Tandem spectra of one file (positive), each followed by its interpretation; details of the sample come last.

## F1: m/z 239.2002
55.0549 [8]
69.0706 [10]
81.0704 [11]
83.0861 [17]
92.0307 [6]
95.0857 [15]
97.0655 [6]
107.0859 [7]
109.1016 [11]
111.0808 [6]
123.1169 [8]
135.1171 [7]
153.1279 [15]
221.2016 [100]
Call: The ion is C15H27O2+. Some main peaks are unassigned, so the spectrum may be mixed. It comes off at 597 s.

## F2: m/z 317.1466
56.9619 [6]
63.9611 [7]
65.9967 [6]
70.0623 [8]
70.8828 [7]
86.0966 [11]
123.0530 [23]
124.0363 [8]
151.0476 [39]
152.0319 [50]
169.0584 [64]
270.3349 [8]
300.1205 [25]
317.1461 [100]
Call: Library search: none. Formula candidates: C10H26N2O7P+, score 0.20. Mass differences fit NH3 to 300.1205. Small ions: 86.0966 C5H12N+. Often a marker: 86.0966 (leucine or isoleucine immonium); isomers are possible. It comes off at 600 s.

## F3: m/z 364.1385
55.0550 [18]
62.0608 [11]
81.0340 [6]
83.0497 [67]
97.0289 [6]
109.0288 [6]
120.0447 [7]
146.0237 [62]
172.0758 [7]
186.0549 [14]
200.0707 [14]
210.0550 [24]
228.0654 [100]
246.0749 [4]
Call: Ion formula probably C18H22NO7+. This ion alone may not settle the call. It comes off at 598 s.
Peaks: 55.0550 = C4H7+ | 62.0608 = C2H8NO+ | 81.0340 = C5H5O+ | 83.0497 = C5H7O+ | 97.0289 = C5H5O2+ | 109.0288 = C6H5O2+ | 120.0447 = C7H6NO+ | 172.0758 = C11H10NO+ | 186.0549 = C11H8NO2+ | 200.0707 = C12H10NO2+ | 228.0654 = C13H10NO3+

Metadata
Source: Caenorhabditis elegans
Instrument: Q Exactive HF
Study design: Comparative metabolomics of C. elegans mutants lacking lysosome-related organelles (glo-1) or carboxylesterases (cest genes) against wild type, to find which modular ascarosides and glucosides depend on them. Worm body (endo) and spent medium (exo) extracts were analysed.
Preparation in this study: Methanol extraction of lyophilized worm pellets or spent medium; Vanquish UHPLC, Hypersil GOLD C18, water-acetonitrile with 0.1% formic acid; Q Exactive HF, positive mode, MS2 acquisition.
Genotype: wild type (N2)
Method: MS2 acquisition: top5
Material: spent medium (exo-metabolome)
Title: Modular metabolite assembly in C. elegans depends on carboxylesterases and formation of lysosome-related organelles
Tags: metabolomics, C. elegans, carboxylesterase, biosynthesis, Lysosome related organelles, Gut granules
